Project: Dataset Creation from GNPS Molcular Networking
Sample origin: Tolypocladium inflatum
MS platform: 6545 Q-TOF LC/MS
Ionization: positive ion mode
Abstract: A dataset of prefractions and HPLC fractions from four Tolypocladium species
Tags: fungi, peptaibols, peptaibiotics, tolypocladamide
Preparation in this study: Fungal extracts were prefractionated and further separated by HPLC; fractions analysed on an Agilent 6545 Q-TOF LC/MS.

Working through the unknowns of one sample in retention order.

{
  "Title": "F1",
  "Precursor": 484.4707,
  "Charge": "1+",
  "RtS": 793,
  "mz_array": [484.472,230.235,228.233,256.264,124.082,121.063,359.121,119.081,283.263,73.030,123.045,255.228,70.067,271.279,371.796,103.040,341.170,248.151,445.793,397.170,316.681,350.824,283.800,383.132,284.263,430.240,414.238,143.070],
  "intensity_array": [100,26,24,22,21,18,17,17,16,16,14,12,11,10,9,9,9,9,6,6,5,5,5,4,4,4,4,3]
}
Ion formula probably C30H62NO3+.

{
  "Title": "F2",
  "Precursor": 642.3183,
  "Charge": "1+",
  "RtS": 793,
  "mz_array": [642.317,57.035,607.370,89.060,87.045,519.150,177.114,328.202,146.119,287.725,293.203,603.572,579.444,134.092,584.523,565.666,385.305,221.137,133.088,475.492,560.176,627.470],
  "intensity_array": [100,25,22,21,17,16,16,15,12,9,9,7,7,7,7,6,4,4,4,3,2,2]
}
Low-mass fragments fit 89.060 C4H9O2+, 87.045 C4H7O2+. Often a marker: 89.060 (polyethylene glycol unit); isomers are possible. No confident formula. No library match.

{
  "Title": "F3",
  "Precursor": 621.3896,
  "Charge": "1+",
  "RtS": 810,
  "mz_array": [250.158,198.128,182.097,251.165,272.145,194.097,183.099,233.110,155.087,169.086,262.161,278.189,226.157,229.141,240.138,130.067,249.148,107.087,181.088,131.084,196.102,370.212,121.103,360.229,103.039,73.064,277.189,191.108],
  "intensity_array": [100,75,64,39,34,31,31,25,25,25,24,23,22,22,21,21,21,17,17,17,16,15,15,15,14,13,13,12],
  "ann": ["","C14H16N+","C13H12N+","C15H23O3+","","C14H12N+","","","C12H11+","C9H13O3+","C19H20N+","","","","C16H18NO+","","C15H21O3+","","","","","C18H30N2O6+•","","C22H32O4+•","C4H7O3+","C4H9O+","","C12H15O2+"]
}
Ion formula probably C37H53N2O6+. This scan alone may not settle the call.

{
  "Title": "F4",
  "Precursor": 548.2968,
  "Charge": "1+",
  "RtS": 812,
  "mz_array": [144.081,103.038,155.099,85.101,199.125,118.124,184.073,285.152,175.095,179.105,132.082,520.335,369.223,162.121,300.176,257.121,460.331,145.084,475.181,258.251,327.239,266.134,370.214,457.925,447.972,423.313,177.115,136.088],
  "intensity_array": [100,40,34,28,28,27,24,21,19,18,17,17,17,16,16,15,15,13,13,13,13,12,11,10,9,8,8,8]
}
Low-mass fragments fit 144.081 C10H10N+, 85.101 C6H13+. No confident formula. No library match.

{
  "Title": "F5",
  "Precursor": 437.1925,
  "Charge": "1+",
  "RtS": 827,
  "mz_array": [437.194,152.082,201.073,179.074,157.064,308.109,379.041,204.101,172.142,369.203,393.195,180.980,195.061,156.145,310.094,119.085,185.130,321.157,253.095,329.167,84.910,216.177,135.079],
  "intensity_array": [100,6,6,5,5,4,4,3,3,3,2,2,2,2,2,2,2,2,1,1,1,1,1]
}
Ion formula probably C24H30NaO6+. This ion alone may not settle the call.

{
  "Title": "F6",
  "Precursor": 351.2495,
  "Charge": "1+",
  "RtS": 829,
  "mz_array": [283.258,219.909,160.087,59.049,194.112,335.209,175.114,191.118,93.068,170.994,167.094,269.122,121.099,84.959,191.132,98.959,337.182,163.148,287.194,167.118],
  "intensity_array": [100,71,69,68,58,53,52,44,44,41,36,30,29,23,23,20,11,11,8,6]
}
Low-mass fragments fit 160.087 C9H10N3+, 59.049 C3H7O+. No confident formula. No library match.

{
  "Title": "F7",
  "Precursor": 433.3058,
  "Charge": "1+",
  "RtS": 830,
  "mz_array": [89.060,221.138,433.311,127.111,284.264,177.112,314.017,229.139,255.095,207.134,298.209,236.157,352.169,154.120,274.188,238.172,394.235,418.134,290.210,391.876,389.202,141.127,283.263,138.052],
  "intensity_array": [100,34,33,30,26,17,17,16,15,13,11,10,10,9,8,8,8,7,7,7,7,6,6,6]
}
The ion is C28H42NaO2+. This ion alone may not settle the call.

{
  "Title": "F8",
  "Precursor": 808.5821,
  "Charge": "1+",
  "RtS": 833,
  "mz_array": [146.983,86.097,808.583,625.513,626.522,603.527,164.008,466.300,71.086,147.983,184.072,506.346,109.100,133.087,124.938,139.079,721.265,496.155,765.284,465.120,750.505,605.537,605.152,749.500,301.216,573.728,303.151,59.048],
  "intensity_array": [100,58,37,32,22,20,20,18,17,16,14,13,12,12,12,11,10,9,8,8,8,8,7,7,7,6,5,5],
  "ann": ["C2H5NaO4P+","C5H12N+","C44H84NNaO8P+ precursor","","","","C2H8NNaO4P+","","C5H11+","","","","","","","","","","","","C40H74NNaO8P+ loss of C4H10","","","","C20H29O2+","","",""]
}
Ion C44H84NNaO8P+, likely [M+Na]+ of C44H84NO8P; structure open. Likely class: Glycerophospholipids.

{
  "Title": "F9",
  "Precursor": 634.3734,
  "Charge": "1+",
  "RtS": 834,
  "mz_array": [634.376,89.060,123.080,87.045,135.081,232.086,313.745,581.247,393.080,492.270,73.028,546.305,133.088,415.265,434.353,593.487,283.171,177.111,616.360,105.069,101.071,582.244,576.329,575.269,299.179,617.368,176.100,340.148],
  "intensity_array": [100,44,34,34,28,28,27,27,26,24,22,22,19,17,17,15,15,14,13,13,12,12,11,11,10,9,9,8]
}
Low-mass fragments fit 135.081 C9H11O+, 123.080 C8H11O+, 101.071 C4H9N2O+, 89.060 C4H9O2+, 87.045 C4H7O2+, 73.028 C3H5O2+. Often a marker: 89.060 (polyethylene glycol unit); isomers are possible. No confident formula. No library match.

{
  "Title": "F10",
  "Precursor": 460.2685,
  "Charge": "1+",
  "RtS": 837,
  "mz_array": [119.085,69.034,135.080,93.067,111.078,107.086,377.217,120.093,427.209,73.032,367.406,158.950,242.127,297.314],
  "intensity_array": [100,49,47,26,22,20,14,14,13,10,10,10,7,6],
  "ann": ["C9H11+","C4H5O+","C9H11O+","","","C8H11+","","C9H12+•","","","","","",""]
}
Ion formula probably C27H34N5O2+.

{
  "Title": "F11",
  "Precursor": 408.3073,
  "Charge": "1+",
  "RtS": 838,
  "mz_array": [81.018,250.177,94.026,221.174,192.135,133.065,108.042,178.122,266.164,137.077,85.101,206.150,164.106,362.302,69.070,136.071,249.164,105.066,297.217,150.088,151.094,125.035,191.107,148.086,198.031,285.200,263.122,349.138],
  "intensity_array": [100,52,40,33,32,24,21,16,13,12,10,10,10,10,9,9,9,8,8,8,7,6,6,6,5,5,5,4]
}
Low-mass fragments fit 105.066 C3H9N2O2+, 85.101 C6H13+, 69.070 C5H9+. No confident formula. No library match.

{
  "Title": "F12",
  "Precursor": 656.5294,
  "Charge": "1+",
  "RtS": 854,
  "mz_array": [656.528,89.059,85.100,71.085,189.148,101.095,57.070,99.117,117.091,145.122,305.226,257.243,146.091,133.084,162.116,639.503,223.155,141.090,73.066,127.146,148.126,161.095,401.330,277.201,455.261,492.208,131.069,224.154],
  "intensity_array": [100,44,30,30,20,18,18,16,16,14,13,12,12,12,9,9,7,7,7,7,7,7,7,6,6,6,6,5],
  "ann": ["C34H74NO10+ precursor","","C6H13+","C5H11+","","","C4H9+","C7H15+","C6H13O2+","C8H17O2+","C23H29+","","","","","C34H71O10+ loss of NH3","C10H23O5+","","","","","C11H13O+","","C14H29O5+","","","",""]
}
Ion C34H74NO10+, likely [M+NH4]+ of C34H70O10; structure open. Likely class: Organooxygen compounds.
Candidates for C34H70O10 [M+NH4]+, with the chance of each: 0.38 CCCCCCCCCCCCCCCCOCCOCCOCCOCCOCCOCCOCCOCCOCCO; 0.10 CCCCCCCCCCCCOCCOCCOCCOCCOCCOCCOCCOCCOCCOCCCC; 0.52 something else

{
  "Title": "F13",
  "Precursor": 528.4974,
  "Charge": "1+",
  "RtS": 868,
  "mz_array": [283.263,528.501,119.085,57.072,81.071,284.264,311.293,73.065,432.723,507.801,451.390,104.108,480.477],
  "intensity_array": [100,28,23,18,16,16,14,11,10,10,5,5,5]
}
Candidate ion formulas, none certain: C32H66NO4+ (score 0.54, explains 36%). Under C32H66NO4+: peaks explained: 480.477 C31H62NO2+, 283.263 C18H35O2+, 119.085 C9H11+, 73.065 C4H9O+. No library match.

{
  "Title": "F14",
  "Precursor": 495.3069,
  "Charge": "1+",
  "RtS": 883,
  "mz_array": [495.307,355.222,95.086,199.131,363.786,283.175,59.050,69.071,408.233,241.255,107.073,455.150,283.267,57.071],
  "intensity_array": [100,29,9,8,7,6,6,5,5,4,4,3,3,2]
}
Low-mass fragments fit 95.086 C7H11+, 69.071 C5H9+. No confident formula. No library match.

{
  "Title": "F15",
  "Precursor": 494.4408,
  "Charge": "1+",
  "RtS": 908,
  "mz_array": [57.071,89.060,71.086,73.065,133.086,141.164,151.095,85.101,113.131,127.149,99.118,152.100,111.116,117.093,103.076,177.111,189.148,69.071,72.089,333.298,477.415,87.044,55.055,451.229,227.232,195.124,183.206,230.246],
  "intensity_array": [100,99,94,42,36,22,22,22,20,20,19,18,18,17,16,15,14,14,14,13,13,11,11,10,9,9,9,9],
  "ann": ["","","C5H11+","C4H9O+","","C10H21+","","C6H13+","","C9H19+","C7H15+","","","","C5H11O2+","","C10H21O3+","","","","C27H57O6+ loss of NH3","C4H7O2+","","","","C8H19O5+","",""]
}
Ion C27H60NO6+, likely [M+NH4]+ of C27H56O6; structure open.
Candidates for C27H56O6 [M+NH4]+, with the chance of each: 0.37 CCCCCCCCCCCCCCCCCOCCOCCOCCOCCOCCO; 0.17 CCCCCCCCCCCCCCCCCCOCC(O)COCCOCCOCCO; 0.46 something else
